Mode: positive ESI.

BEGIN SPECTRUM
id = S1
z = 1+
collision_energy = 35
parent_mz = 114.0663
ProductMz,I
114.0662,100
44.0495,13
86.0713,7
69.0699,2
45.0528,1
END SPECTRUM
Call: Mass differences fit CO to 86.0713. Likely formula C4H7N3O ([M+H]+, ion C4H8N3O+). Elutes at 4.6 min.
Possible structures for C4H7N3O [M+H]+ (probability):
Creatinine, Cn1cc(O)nc1N: 0.15
not listed: 0.85

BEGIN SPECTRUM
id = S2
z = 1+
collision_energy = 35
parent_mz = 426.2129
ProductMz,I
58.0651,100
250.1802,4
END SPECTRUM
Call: Tentatively O-Desmethyltramadol glucuronide, CN(C)CC1CCCCC1(O)c1cccc(OC2OC(C(=O)O)C(O)C(O)C2O)c1 or a related isomer (C21H31NO8, [M+H]+). Class: Organooxygen compounds. Elutes at 4.6 min.
Possible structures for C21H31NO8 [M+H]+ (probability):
O-Desmethyltramadol glucuronide, CN(C)CC1CCCCC1(O)c1cccc(OC2OC(C(=O)O)C(O)C(O)C2O)c1: 0.51
CN(C)CC1CCCCC1(OC1OC(C(=O)O)C(O)C(O)C1O)c1cccc(O)c1: 0.11
not listed: 0.38

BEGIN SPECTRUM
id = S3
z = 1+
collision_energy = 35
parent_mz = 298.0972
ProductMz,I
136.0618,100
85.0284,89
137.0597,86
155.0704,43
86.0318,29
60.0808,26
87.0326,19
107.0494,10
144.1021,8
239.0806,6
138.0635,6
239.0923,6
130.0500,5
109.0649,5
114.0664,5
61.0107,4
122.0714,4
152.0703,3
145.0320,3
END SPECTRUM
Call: Fragment formulas: 155.0704 C8H11O3+, 137.0597 C8H9O2+, 136.0618 C5H6N5+, 85.0284 C4H5O2+. Tentatively 5'-methylthioadenosine, CSCC1OC(n2cnc3c(N)ncnc32)C(O)C1O or a related isomer (C11H15N5O3S, [M+H]+). The spectrum may be mixed. Elutes at 4.6 min.
Possible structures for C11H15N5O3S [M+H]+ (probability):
5'-methylthioadenosine, CSCC1OC(n2cnc3c(N)ncnc32)C(O)C1O: 0.28
not listed: 0.72

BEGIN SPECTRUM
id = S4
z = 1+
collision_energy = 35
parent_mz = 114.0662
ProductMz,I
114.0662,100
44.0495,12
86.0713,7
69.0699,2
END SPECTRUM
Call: Mass differences fit CO to 86.0713. Main product ions: 86.0713 C3H8N3+, 44.0495 C2H6N+. Likely formula C4H7N3O ([M+H]+, ion C4H8N3O+). Elutes at 4.6 min.
Possible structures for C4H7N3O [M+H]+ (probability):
Creatinine, CN1CC(=O)NC1=N: 0.36
not listed: 0.64

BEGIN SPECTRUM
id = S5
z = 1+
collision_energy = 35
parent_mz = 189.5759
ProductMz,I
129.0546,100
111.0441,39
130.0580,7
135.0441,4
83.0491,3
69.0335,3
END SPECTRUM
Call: No confident formula. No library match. Elutes at 4.6 min.

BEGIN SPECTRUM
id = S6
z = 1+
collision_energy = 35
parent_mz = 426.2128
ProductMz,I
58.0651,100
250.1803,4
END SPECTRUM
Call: Fragment formulas: 250.1803 C15H24NO2+, 58.0651 C3H8N+. Tentatively O-Desmethyltramadol glucuronide, CN(C)CC1CCCCC1(O)c1cccc(OC2OC(C(=O)O)C(O)C(O)C2O)c1 or a related isomer (C21H31NO8, [M+H]+). Elutes at 4.6 min.
Possible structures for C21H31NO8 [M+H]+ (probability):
O-Desmethyltramadol glucuronide, CN(C)CC1CCCCC1(O)c1cccc(OC2OC(C(=O)O)C(O)C(O)C2O)c1: 0.51
CN(C)CC1CCCCC1(OC1OC(C(=O)O)C(O)C(O)C1O)c1cccc(O)c1: 0.11
not listed: 0.38

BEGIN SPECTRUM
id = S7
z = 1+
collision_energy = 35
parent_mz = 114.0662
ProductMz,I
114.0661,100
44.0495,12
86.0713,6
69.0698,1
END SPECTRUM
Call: Mass differences fit CO to 86.0713. Assigned ions: 86.0713 C3H8N3+, 44.0495 C2H6N+. Likely formula C4H7N3O ([M+H]+, ion C4H8N3O+). Elutes at 4.6 min.
Possible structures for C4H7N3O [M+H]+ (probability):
Creatinine, CN1CC(=O)NC1=N: 0.35
not listed: 0.65

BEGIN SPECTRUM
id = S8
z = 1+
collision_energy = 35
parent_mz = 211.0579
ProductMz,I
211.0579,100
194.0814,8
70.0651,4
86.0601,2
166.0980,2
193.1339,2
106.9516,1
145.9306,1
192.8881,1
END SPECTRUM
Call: No confident formula. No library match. Elutes at 4.6 min.

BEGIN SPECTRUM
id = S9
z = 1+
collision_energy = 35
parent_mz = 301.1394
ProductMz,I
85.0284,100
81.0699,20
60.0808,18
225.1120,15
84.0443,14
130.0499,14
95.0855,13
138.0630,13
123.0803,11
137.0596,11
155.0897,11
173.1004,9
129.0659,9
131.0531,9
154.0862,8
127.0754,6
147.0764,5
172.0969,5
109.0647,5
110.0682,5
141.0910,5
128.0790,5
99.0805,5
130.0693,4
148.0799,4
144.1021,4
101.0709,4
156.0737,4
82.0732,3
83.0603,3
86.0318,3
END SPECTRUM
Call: Fragment formulas: 225.1120 C12H17O4+, 85.0284 C4H5O2+, 81.0699 C6H9+, 60.0808 C3H10N+. Ion formula probably C13H21N2O6+. Elutes at 4.6 min.

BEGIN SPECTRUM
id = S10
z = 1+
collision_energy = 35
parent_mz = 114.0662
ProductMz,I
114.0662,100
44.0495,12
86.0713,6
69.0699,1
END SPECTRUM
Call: Mass differences fit CO to 86.0713. Main product ions: 86.0713 C3H8N3+, 44.0495 C2H6N+. Likely formula C4H7N3O ([M+H]+, ion C4H8N3O+). Elutes at 4.6 min.
Possible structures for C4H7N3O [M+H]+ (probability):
Creatinine, CN1CC(=O)NC1=N: 0.36
not listed: 0.64

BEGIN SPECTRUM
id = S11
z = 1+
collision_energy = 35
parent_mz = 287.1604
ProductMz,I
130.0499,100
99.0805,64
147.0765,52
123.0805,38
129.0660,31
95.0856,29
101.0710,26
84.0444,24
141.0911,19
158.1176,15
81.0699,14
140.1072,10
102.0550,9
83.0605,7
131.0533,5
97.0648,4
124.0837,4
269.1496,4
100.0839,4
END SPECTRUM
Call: Mass differences fit C5H7NO3 to 158.1176. Peaks explained: 147.0765 C5H11N2O3+, 130.0499 C5H8NO3+, 99.0805 C6H11O+. Likely formula C13H22N2O5 ([M+H]+, ion C13H23N2O5+). Class: Carboxylic acids and derivatives. Elutes at 4.6 min.

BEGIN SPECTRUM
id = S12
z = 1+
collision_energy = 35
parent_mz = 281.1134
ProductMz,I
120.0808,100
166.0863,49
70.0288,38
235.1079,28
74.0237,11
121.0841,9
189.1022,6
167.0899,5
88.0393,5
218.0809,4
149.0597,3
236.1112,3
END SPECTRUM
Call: Mass differences fit CH2O2 to 235.1079. Fragments: 166.0863 C9H12NO2+, 120.0808 C8H10N+. Tentatively beta-aspartyl-phenylalanine, NC(CC(=O)NC(Cc1ccccc1)C(=O)O)C(=O)O (C13H16N2O5, [M+H]+). Elutes at 4.6 min.
Possible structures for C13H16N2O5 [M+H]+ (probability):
beta-aspartyl-phenylalanine, NC(CC(=O)NC(Cc1ccccc1)C(=O)O)C(=O)O: 0.62
Asp-Phe, NC(CC(=O)O)C(=O)NC(Cc1ccccc1)C(=O)O: 0.05
not listed: 0.33

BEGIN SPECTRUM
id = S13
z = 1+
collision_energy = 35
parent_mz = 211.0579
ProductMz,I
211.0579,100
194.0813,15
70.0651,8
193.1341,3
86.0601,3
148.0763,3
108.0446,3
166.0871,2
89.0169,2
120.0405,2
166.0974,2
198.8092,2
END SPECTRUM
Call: Low-mass fragments fit 108.0446 C6H6NO+. No confident formula. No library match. Elutes at 4.7 min.

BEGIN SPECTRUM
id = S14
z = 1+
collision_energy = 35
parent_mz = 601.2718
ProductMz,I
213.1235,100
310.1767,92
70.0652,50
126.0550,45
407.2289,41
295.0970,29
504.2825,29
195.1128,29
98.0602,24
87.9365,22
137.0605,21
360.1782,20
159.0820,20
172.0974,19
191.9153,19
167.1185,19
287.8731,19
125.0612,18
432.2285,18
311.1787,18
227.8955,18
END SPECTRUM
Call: Likely formula C13H20N2O6 ([2M+H]+, ion C26H41N4O12+). Class: Carboxylic acids and derivatives. This ion alone may not settle the call. Elutes at 4.7 min.

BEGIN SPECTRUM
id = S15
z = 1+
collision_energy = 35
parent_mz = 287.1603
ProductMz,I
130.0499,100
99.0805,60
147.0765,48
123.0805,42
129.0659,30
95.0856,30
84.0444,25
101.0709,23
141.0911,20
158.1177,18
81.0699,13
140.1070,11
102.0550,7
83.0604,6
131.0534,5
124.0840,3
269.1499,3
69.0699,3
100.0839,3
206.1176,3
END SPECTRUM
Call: Mass differences fit C5H7NO3 to 158.1177. Assigned ions: 147.0765 C5H11N2O3+, 130.0499 C5H8NO3+, 99.0805 C6H11O+. Likely formula C13H22N2O5 ([M+H]+, ion C13H23N2O5+). Elutes at 4.7 min.

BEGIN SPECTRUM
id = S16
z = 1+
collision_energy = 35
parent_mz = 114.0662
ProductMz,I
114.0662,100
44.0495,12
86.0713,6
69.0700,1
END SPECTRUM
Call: Mass differences fit CO to 86.0713. Likely formula C4H7N3O ([M+H]+, ion C4H8N3O+). Elutes at 4.7 min.
Possible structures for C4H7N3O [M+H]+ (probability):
Creatinine, CN1CC(=O)NC1=N: 0.32
not listed: 0.68

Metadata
Mass spectrometer: Thermo Orbitrap Exploris 480
Preparation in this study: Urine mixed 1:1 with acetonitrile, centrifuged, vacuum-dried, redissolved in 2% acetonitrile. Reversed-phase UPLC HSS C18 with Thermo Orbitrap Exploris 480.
Run type: pooled QC
This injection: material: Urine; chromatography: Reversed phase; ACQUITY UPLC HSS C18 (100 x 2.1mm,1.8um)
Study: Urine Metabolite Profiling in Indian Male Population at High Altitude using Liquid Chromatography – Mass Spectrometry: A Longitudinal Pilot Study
